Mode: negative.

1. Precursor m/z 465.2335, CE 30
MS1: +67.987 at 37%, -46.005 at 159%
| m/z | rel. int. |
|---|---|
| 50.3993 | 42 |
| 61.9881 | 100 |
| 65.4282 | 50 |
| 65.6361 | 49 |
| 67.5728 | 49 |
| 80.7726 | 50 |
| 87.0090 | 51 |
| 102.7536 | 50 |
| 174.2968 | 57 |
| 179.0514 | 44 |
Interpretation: Best ion formula, uncertain: C21H37O11-. This ion alone may not settle the call. Much of the strong signal is not assigned to this ion. Retention 1651 s.

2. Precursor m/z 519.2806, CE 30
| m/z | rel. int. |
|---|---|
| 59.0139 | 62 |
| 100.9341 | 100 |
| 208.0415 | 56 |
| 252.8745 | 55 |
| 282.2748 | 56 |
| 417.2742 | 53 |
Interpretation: Best ion formula, uncertain: C25H43O11-. This ion alone may not settle the call. Much of the strong signal is not assigned to this ion. The spectrum may be mixed. Retention 1651 s.

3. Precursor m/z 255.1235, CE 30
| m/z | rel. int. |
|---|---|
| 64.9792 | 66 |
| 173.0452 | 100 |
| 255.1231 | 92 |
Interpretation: Composition C13H19O5-; not identified further. A better scan would help confirm this. Confidence 0.91. The spectrum may be mixed. Retention 1652 s.
Peaks: 173.0452 = C7H9O5-; 255.1231 = C13H19O5- precursor

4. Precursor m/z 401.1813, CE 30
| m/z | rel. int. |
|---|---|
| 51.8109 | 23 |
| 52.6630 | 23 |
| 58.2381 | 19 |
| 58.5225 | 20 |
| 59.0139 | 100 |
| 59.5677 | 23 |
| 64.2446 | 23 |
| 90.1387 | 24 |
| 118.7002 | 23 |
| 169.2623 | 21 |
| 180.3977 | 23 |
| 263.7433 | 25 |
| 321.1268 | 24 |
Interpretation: Best ion formula, uncertain: C19H29O9-. Much of the strong signal is not assigned to this ion. The spectrum may be mixed. Retention 1652 s.

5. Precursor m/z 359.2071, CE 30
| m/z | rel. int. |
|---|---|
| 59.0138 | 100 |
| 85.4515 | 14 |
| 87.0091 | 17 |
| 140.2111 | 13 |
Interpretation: Best ion formula, uncertain: C18H31O7-. Confidence 0.90. The spectrum may be mixed. Retention 1652 s.
Peaks: 59.0138 = C2H3O2-; 87.0091 = C3H3O3-

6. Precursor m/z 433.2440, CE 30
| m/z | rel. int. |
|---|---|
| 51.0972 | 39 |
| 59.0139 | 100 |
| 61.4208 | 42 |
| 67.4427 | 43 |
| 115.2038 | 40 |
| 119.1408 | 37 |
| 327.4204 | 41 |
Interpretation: Best ion formula, uncertain: C21H37O9-. This ion alone may not settle the call. Much of the strong signal is not assigned to this ion. The spectrum may be mixed. Retention 1652 s.

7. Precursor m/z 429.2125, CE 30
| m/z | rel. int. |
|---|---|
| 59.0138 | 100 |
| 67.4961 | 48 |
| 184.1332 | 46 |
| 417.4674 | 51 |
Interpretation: Best ion formula, uncertain: C21H33O9-. Much of the strong signal is not assigned to this ion. The spectrum may be mixed. Retention 1652 s.

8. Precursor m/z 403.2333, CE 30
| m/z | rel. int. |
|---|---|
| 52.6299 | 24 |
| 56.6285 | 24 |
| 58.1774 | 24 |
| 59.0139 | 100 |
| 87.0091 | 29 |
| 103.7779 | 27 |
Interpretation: Composition C20H35O8-; not identified further. Confidence 0.95. The spectrum may be mixed. Retention 1652 s.
Peaks: 59.0139 = C2H3O2-; 87.0091 = C3H3O3-

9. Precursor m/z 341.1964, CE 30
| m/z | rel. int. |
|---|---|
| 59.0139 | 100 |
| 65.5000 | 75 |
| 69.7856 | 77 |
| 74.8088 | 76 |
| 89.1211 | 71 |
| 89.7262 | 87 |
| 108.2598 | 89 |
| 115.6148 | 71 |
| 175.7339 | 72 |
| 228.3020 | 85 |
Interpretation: Best ion formula, uncertain: C18H29O6-. A better scan would help confirm this. Much of the strong signal is not assigned to this ion. The spectrum may be mixed. Retention 1652 s.

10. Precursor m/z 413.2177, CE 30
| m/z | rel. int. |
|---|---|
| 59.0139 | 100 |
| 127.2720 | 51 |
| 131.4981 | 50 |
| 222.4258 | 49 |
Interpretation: Best ion formula, uncertain: C21H33O8-. A better scan would help confirm this. Much of the strong signal is not assigned to this ion. The spectrum may be mixed. Retention 1653 s.

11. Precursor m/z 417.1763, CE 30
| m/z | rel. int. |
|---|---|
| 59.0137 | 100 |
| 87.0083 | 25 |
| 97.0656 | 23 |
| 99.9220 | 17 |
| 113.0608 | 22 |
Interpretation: Best ion formula, uncertain: C19H29O10-. Confidence 0.53. The spectrum may be mixed. Retention 1653 s.
Peaks: 59.0137 = C2H3O2-; 87.0083 = C3H3O3-; 97.0656 = C6H9O-; 113.0608 = C6H9O2-

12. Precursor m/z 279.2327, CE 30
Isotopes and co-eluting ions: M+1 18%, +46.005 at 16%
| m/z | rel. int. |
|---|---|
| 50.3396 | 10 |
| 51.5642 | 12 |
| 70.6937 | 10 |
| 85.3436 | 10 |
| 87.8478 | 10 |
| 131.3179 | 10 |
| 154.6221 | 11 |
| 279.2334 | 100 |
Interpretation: Composition C18H31O2-; not identified further. A better scan would help confirm this. Retention 1653 s.

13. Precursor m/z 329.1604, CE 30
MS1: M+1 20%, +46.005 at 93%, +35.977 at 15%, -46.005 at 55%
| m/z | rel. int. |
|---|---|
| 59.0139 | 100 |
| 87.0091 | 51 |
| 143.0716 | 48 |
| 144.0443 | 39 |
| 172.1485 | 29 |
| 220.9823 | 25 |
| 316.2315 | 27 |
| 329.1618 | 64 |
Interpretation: Composition C16H25O7-; not identified further. A better scan would help confirm this. Confidence 0.94. Retention 1653 s.
Peaks: 59.0139 = C2H3O2-; 87.0091 = C3H3O3-; 143.0716 = C7H11O3-; 329.1618 = C16H25O7- precursor

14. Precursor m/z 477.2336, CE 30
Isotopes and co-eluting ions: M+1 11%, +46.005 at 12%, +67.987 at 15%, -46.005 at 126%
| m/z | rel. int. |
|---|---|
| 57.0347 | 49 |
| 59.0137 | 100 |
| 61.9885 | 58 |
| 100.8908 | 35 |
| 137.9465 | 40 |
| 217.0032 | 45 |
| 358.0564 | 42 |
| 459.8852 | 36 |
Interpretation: Best ion formula, uncertain: C22H37O11-. A better scan would help confirm this. Much of the strong signal is not assigned to this ion. Retention 1653 s.

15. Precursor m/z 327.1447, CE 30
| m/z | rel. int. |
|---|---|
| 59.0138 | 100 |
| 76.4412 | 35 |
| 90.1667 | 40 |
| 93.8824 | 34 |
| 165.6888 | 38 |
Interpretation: Best ion formula, uncertain: C16H23O7-. A better scan would help confirm this. Much of the strong signal is not assigned to this ion. The spectrum may be mixed. Retention 1653 s.

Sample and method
Source: Caenorhabditis elegans
Acquired on: Thermo Orbitrap ID-X Tribrid
Run details: time: day 1 adult; method: negative mode lipidomics, C18; material: whole worms (day 1 adults); medium: NGM plates with OP50, 51 mM NaCl; genotype: osm-8(dr170) mutant; sample source: C.Elegans tissue
Title: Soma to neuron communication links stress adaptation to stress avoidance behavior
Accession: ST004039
